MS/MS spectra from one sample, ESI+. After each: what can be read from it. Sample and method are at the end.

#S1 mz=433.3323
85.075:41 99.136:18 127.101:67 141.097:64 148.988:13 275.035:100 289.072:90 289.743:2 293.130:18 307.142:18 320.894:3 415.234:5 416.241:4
Best ion formula, uncertain: C27H45O4+. A better scan would help confirm this. Much of the strong signal is not assigned to this ion. Retention 14.6 min.

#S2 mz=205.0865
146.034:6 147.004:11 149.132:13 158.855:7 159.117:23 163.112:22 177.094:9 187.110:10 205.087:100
Best ion formula, uncertain: C12H13O3+. A better scan would help confirm this. Retention 13.8 min.

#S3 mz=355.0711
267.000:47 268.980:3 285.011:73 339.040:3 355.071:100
Reads as siloxane background ion. Confidence 0.95. Retention 13.7 min.

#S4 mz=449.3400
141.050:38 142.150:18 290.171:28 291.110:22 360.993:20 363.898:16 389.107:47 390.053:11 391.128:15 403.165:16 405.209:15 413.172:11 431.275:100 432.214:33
Best ion formula, uncertain: C26H45N2O4+. A better scan would help confirm this. Much of the strong signal is not assigned to this ion. Retention 13.4 min.

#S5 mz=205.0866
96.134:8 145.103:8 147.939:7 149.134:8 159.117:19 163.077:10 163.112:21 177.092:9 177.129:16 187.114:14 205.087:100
Precursor loses CO to 177.092, C2H2O to 163.077. Best ion formula, uncertain: C12H13O3+. A better scan would help confirm this. Retention 13.5 min.

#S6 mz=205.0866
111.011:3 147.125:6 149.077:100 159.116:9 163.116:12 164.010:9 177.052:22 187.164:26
Best ion formula, uncertain: C12H13O3+. A better scan would help confirm this. Much of the strong signal is not assigned to this ion. Retention 14.1 min.

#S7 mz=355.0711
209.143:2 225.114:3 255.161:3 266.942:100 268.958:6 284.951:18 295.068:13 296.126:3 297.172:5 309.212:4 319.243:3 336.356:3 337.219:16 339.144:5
Reads as siloxane background ion. A better scan would help confirm this. Confidence 0.93. Retention 13.7 min.

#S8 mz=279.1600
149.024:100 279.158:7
C16H23O4+; most likely C16H22O4 as [M+H]+. No structure assigned. Confidence 0.82. Retention 13.6 min.
Chance of each structure for C16H22O4 [M+H]+: Dibutyl phthalate, CCCCOC(=O)c1ccccc1C(=O)OCCCC: 0.26; Diisobutyl phthalate, CC(C)COC(=O)c1ccccc1C(=O)OCC(C)C: 0.05; Octyl hydrogen phthalate, CCCCCCCCOC(=O)c1ccccc1C(=O)O: 0.05; other: 0.64

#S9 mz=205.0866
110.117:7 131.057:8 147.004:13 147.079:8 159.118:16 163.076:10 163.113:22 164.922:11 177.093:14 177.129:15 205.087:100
Precursor loses CO to 177.093, C2H2O to 163.076. Best ion formula, uncertain: C12H13O3+. A better scan would help confirm this. Retention 14.3 min.

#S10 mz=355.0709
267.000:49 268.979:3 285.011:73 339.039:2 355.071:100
Reads as siloxane background ion. Confidence 0.95. Retention 13.8 min.

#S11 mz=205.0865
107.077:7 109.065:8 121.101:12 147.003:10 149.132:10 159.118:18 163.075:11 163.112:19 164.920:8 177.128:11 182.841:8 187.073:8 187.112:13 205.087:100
Ion formula C12H13O3+; adduct and structure open. A better scan would help confirm this. Retention 14.6 min.

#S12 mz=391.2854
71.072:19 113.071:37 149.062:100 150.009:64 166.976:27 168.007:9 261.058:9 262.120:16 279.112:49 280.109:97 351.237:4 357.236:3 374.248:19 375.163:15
Best ion formula, uncertain: C24H39O4+. Much of the strong signal is not assigned to this ion. Retention 14.6 min.

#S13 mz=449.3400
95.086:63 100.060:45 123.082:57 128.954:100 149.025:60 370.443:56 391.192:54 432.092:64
Best ion formula, uncertain: C26H45N2O4+. A better scan would help confirm this. Retention 13.4 min.

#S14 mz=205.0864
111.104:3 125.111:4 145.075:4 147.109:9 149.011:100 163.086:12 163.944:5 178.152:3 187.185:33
Best ion formula, uncertain: C12H13O3+. A better scan would help confirm this. Much of the strong signal is not assigned to this ion. Retention 14.5 min.

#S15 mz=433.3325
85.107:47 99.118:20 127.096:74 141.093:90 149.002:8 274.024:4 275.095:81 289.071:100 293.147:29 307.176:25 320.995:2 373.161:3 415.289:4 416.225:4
Best ion formula, uncertain: C27H45O4+. A better scan would help confirm this. Much of the strong signal is not assigned to this ion. Retention 14.3 min.

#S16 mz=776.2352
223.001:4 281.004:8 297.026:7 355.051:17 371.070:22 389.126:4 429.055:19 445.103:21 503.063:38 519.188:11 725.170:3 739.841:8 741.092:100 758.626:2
Reads as siloxane background ion. A better scan would help confirm this. Confidence 0.93. Retention 13.7 min.

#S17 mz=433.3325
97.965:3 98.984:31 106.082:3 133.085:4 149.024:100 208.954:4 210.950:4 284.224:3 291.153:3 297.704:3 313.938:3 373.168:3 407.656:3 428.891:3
Best ion formula, uncertain: C27H45O4+. Confidence 0.58. Retention 13.8 min.
Chance of each structure for C27H44O4 [M+H]+: 2-O-decyl 1-O-nonyl benzene-1,2-dicarboxylate, CCCCCCCCCCOC(=O)c1ccccc1C(=O)OCCCCCCCCC: 0.16; other: 0.84

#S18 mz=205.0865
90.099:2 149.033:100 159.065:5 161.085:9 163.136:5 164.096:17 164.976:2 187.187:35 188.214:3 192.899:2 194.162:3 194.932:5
Best ion formula, uncertain: C12H13O3+. May be an in-source fragment. Much of the strong signal is not assigned to this ion. Retention 13.8 min.

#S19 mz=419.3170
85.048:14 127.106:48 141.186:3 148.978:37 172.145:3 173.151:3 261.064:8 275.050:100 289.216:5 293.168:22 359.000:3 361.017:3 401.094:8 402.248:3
Best ion formula, uncertain: C26H43O4+. A better scan would help confirm this. Much of the strong signal is not assigned to this ion. Retention 14.2 min.

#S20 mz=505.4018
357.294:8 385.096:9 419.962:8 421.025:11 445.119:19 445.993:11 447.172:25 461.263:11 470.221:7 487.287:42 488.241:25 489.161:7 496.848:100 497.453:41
Best ion formula, uncertain: C30H53N2O4+. A better scan would help confirm this. Much of the strong signal is not assigned to this ion. Retention 14.6 min.

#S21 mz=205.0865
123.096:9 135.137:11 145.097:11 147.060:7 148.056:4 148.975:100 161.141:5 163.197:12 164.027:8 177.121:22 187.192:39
Best ion formula, uncertain: C12H13O3+. A better scan would help confirm this. Much of the strong signal is not assigned to this ion. Retention 14.0 min.

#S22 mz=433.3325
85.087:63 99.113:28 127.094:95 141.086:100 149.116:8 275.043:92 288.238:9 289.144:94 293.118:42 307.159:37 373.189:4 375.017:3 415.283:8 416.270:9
Best ion formula, uncertain: C27H45O4+. A better scan would help confirm this. Much of the strong signal is not assigned to this ion. Retention 14.1 min.

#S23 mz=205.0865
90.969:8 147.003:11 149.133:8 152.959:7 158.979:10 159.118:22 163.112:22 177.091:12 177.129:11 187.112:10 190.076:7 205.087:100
Precursor loses CO to 177.091. Best ion formula, uncertain: C12H13O3+. A better scan would help confirm this. Retention 14.0 min.

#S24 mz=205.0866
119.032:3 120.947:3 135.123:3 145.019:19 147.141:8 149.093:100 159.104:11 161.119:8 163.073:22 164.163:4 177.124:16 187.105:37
Best ion formula, uncertain: C12H13O3+. A better scan would help confirm this. Much of the strong signal is not assigned to this ion. Retention 13.5 min.

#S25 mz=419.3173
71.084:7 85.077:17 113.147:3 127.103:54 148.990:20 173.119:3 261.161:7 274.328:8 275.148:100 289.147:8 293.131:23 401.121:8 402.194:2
Best ion formula, uncertain: C26H43O4+. A better scan would help confirm this. Much of the strong signal is not assigned to this ion. Retention 13.8 min.

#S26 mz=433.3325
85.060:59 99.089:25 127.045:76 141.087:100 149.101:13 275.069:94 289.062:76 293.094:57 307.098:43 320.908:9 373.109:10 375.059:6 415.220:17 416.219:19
Best ion formula, uncertain: C27H45O4+. A better scan would help confirm this. Much of the strong signal is not assigned to this ion. Retention 13.9 min.

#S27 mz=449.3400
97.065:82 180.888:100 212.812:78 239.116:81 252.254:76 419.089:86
Best ion formula, uncertain: C26H45N2O4+. A better scan would help confirm this. Retention 13.6 min.

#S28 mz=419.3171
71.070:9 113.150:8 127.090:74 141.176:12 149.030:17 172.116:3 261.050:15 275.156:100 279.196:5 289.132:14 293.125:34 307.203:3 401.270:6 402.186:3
Best ion formula, uncertain: C26H43O4+. A better scan would help confirm this. Much of the strong signal is not assigned to this ion. Retention 13.6 min.

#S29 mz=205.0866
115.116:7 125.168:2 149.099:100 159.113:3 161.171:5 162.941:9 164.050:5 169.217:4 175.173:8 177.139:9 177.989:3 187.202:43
Best ion formula, uncertain: C12H13O3+. A better scan would help confirm this. Much of the strong signal is not assigned to this ion. Retention 14.3 min.

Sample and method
Acquired on: LTQ Velos ETD
Sample: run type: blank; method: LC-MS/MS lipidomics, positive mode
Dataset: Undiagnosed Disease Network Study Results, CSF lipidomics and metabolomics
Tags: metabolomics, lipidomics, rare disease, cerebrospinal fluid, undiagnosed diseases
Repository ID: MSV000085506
